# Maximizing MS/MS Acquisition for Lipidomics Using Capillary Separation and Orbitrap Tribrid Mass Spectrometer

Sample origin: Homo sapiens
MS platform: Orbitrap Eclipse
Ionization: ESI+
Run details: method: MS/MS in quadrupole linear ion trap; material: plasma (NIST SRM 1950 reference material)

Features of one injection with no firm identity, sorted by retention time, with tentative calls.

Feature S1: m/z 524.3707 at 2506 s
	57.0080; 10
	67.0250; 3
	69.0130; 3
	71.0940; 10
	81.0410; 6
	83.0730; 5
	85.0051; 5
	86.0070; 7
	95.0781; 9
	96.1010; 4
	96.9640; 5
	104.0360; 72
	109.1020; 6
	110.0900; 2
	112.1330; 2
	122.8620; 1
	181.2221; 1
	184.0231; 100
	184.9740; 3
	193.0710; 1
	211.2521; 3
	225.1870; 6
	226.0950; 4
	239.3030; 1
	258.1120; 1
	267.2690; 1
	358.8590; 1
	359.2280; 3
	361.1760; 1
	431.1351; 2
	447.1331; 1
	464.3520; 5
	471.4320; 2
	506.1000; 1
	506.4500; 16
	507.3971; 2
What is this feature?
Ion formula probably C26H55NO7P+.

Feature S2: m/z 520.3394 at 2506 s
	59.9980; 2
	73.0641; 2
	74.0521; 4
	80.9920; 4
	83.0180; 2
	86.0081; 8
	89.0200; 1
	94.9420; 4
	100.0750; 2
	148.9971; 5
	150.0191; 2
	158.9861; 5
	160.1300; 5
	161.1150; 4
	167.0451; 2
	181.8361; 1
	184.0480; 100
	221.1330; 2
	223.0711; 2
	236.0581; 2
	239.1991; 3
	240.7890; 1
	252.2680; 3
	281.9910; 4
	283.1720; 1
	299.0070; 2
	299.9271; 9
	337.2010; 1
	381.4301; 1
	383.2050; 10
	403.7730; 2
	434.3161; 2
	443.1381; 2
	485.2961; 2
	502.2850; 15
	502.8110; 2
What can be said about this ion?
Composition C26H51NO7P+; not identified further. Class: Glycerophospholipids. This scan alone may not settle the call.

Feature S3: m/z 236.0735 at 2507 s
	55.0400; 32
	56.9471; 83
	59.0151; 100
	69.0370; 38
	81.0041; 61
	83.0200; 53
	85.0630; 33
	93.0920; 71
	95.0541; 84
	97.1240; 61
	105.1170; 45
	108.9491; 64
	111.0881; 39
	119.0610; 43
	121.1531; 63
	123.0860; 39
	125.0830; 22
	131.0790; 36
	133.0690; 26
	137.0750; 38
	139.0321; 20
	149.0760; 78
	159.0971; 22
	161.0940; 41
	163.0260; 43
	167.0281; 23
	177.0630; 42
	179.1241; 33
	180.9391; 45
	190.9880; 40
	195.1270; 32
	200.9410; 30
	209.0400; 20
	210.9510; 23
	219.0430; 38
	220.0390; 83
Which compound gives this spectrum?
Losses from the precursor: C2H8NO4P to 95.0541.

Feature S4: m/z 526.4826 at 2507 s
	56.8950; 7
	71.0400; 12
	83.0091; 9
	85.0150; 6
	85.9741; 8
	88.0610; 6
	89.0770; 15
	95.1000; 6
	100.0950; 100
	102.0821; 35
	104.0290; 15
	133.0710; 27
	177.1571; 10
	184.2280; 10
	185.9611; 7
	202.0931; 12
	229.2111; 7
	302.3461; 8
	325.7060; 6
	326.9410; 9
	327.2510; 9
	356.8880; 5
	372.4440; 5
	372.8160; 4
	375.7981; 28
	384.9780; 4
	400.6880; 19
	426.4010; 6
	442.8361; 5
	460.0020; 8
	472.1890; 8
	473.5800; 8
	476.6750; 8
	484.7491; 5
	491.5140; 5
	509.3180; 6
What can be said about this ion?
Ion formula probably C32H64NO4+. Much of the strong signal is not assigned to this ion.

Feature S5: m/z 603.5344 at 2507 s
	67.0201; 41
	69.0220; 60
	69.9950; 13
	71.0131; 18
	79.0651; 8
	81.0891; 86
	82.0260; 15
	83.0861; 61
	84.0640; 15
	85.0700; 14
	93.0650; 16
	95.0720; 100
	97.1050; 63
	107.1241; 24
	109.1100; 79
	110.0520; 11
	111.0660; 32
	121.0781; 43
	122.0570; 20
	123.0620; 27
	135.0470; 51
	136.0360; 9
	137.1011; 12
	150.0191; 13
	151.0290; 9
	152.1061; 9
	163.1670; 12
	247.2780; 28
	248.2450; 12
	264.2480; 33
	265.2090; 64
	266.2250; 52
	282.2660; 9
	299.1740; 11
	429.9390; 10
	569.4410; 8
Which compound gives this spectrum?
Ion formula probably C39H71O4+. Much of the strong signal is not assigned to this ion.

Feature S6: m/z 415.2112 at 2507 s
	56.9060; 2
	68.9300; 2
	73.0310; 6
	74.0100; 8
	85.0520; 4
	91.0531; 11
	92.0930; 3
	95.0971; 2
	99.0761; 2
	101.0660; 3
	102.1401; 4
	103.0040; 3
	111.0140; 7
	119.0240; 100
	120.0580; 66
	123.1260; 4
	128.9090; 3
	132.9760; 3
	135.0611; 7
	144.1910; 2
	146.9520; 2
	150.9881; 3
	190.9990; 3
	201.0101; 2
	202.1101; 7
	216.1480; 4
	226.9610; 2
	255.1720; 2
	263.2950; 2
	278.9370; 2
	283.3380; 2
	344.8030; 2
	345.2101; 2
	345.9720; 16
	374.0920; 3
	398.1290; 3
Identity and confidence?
Ion formula probably C24H31O6+. This scan alone may not settle the call. Much of the strong signal is not assigned to this ion.

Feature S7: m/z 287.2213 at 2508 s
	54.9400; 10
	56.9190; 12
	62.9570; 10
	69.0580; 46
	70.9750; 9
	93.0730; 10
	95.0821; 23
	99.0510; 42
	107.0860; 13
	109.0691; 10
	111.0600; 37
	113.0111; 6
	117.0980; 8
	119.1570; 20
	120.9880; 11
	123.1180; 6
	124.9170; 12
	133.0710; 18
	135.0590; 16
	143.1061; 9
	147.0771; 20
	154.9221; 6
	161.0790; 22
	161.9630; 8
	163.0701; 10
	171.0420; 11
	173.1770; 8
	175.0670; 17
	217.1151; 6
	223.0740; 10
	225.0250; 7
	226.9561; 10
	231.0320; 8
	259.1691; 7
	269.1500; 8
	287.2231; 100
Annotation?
Unknown.

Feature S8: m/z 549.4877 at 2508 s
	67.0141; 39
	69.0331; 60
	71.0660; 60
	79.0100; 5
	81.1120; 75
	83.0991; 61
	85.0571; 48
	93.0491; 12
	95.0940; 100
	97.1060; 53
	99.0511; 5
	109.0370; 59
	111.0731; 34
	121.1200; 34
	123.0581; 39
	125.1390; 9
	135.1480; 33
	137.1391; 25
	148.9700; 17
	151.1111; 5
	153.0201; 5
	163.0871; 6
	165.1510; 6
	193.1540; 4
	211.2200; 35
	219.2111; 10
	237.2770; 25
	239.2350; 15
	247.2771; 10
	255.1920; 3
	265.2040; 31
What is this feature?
Composition C35H65O4+; not identified further. This scan alone may not settle the call.
